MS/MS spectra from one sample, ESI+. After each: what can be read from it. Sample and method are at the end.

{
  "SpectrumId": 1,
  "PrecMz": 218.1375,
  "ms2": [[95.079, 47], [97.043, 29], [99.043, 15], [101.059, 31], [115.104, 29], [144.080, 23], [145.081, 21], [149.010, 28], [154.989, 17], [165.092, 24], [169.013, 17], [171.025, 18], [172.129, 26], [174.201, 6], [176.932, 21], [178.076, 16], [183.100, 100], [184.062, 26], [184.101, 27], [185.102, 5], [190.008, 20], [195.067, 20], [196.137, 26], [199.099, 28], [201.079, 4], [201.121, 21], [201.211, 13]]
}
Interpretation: Composition C10H20NO4+; not identified further. RT 129 s.

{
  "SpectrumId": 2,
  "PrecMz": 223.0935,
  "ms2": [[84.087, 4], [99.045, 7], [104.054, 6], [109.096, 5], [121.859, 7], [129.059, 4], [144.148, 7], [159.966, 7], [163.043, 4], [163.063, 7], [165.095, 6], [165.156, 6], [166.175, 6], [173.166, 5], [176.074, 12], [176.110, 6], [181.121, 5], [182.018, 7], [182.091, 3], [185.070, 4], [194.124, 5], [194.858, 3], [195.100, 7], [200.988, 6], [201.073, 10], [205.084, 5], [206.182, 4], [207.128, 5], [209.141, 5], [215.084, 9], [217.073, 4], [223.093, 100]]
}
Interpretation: Composition C10H16NaO4+; not identified further. This ion alone may not settle the call. RT 130 s.

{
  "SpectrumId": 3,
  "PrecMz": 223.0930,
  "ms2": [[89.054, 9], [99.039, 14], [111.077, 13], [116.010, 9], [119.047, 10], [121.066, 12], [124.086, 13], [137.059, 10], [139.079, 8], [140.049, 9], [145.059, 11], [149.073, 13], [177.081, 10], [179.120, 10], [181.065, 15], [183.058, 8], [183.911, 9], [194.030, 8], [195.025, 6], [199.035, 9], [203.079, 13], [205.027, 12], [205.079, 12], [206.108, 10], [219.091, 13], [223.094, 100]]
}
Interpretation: Composition C10H16NaO4+; not identified further. This ion alone may not settle the call. RT 131 s.

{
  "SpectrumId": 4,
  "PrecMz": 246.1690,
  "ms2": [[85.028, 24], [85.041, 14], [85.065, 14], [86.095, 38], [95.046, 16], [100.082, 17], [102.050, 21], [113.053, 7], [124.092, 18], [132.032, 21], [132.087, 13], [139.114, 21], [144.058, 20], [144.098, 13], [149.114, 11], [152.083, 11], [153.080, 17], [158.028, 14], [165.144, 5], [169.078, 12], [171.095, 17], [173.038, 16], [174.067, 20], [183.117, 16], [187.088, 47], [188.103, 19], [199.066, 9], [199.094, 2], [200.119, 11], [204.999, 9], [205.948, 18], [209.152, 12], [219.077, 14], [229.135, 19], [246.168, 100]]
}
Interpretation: Best ion formula, uncertain: C12H24NO4+. Some main peaks are unassigned, so the spectrum may be mixed. RT 131 s.

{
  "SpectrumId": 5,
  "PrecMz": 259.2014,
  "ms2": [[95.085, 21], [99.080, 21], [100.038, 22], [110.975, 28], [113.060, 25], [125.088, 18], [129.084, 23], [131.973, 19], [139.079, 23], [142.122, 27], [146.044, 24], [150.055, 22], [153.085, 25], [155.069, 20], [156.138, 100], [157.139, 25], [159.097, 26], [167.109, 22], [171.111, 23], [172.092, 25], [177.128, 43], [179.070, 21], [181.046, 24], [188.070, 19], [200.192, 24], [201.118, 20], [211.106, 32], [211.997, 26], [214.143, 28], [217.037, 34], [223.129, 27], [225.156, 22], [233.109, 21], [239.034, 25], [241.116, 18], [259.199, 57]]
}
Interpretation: Neutral losses: C2H7N to 214.143. By mass alone: 113.060 C6H9O2+, 95.085 C7H11+. RT 131 s.

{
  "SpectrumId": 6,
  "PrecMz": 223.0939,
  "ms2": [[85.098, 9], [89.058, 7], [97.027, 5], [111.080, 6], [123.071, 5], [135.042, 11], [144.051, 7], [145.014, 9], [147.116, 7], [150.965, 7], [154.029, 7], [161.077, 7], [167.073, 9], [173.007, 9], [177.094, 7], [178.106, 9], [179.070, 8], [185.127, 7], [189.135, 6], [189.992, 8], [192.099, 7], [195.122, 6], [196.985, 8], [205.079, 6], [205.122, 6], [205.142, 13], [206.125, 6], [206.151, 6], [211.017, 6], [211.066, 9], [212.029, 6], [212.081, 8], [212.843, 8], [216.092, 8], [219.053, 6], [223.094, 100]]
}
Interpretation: Composition C10H16NaO4+; not identified further. This ion alone may not settle the call. RT 132 s.

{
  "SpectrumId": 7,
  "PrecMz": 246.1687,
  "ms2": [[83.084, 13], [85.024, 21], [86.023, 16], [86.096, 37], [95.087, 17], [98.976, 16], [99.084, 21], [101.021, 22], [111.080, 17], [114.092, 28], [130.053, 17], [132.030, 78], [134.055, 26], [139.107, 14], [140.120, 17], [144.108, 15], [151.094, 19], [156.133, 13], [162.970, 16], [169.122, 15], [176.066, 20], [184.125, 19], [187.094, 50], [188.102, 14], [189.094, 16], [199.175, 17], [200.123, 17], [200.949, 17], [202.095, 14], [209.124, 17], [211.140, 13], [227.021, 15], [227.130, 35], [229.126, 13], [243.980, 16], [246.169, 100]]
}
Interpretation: Best ion formula, uncertain: C12H24NO4+. Some main peaks are unassigned, so the spectrum may be mixed. RT 133 s.

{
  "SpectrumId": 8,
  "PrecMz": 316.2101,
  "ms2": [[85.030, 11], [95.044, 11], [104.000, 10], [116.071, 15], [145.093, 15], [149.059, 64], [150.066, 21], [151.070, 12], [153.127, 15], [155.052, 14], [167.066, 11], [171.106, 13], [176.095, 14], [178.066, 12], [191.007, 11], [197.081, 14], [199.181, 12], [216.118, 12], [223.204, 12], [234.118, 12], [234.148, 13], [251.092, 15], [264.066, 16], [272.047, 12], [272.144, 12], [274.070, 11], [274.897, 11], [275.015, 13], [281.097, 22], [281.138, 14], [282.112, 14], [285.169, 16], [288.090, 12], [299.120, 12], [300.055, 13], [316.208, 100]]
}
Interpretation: Neutral losses: CH5N to 285.169. By mass alone: 116.071 C5H10NO2+. RT 133 s.

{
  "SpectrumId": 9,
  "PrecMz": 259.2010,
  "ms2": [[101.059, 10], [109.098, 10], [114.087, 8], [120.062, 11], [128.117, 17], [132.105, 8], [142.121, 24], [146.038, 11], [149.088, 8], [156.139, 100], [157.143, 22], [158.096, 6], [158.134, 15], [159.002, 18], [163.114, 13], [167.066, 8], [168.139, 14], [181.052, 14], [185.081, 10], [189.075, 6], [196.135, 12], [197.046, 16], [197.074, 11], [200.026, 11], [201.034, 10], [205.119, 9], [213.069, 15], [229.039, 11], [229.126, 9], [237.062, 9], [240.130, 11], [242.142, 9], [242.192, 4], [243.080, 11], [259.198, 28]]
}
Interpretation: Best ion formula, uncertain: C13H27N2O3+. Some main peaks are unassigned, so the spectrum may be mixed. RT 133 s.

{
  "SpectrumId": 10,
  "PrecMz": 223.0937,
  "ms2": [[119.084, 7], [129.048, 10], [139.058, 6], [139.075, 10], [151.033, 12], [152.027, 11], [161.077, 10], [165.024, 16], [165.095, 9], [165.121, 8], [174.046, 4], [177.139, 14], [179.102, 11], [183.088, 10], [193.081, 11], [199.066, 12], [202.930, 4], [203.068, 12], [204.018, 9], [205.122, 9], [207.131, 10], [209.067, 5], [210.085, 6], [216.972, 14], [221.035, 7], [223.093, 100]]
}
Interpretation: Composition C10H16NaO4+; not identified further. This ion alone may not settle the call. RT 134 s.

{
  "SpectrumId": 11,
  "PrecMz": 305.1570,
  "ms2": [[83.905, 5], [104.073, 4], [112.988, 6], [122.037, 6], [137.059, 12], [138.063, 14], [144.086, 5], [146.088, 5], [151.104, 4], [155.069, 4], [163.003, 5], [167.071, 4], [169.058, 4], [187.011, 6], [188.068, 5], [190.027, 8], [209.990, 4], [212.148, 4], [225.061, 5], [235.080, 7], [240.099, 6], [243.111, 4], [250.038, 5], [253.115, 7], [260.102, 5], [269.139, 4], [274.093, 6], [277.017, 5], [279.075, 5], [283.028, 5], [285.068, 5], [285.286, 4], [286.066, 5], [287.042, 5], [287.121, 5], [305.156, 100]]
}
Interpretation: Best ion formula, uncertain: C12H26NaO7+. This ion alone may not settle the call. RT 134 s.

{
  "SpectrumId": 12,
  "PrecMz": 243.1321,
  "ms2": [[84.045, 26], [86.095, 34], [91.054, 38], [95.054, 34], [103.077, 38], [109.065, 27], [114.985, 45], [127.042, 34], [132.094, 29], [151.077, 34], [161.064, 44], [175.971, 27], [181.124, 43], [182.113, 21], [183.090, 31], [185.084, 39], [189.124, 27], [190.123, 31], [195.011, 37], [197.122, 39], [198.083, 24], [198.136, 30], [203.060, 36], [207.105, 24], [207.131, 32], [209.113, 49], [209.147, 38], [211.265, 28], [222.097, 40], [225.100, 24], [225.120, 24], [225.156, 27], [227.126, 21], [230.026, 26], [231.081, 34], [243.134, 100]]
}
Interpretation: Best ion formula, uncertain: C11H19N2O4+. This scan alone may not settle the call. Some main peaks are unassigned, so the spectrum may be mixed. RT 135 s.

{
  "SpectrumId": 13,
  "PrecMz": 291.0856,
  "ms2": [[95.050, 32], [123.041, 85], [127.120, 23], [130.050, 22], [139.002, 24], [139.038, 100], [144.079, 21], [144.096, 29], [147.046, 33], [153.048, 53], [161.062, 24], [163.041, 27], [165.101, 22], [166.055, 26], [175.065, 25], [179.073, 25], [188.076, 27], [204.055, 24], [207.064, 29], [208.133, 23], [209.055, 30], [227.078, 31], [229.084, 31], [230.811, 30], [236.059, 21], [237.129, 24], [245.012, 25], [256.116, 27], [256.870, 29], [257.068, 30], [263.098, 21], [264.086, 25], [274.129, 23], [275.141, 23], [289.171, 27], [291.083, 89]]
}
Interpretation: [M+H]+ of C15H14O6; a weak lead is epicatechin, Oc1cc(O)c2c(c1)OC(c1ccc(O)c(O)c1)C(O)C2 or something close to it. Some main peaks are unassigned, so the spectrum may be mixed. RT 135 s.

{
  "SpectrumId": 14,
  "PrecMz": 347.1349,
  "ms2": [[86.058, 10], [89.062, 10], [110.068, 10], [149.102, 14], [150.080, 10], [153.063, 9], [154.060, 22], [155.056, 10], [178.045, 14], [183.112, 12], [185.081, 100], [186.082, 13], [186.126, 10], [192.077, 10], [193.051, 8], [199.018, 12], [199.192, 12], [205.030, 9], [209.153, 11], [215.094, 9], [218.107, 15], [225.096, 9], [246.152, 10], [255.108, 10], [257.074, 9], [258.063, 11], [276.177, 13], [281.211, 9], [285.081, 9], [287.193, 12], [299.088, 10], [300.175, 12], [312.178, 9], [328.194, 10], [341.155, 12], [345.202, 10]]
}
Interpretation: Best ion formula, uncertain: C15H23O9+. This scan alone may not settle the call. Some main peaks are unassigned, so the spectrum may be mixed. RT 136 s.

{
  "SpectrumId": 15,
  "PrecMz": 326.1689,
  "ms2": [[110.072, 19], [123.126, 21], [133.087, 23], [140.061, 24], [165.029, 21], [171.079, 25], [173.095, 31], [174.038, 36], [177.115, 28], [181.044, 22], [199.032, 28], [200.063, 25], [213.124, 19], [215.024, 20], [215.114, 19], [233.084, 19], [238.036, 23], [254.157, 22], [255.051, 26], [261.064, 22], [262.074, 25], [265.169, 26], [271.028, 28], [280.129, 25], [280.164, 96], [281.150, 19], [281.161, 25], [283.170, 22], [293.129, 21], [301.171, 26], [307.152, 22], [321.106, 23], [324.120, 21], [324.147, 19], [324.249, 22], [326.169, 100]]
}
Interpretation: Neutral losses: CH2O2 to 280.164, C2H6O to 280.129. Formula candidates: C15H24N3O5+, score 0.15. RT 137 s.

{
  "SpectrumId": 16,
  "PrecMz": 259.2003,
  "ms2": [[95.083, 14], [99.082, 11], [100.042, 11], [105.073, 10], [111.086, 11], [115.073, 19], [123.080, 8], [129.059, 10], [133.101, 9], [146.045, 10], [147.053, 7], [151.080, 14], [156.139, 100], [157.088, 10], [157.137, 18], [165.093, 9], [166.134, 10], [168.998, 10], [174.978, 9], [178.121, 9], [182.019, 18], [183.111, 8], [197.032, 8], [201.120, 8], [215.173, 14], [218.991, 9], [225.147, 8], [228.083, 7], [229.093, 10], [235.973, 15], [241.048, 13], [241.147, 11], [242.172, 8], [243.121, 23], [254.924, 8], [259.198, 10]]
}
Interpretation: Best ion formula, uncertain: C13H27N2O3+. Some main peaks are unassigned, so the spectrum may be mixed. RT 137 s.

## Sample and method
Organism: Homo sapiens
Acquired on: maXis
Study design: Forensic study of skin chemistry from swabs of volunteers' hands (fingers and palm) and of their personal objects such as phones, keys and wallets. Samples come from many healthy volunteers, analysed by LC-MS/MS.
Extract: ethanol-water (1:1)
Clinical group: healthy
Method: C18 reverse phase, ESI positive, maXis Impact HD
Material: skin swab, palm
Study: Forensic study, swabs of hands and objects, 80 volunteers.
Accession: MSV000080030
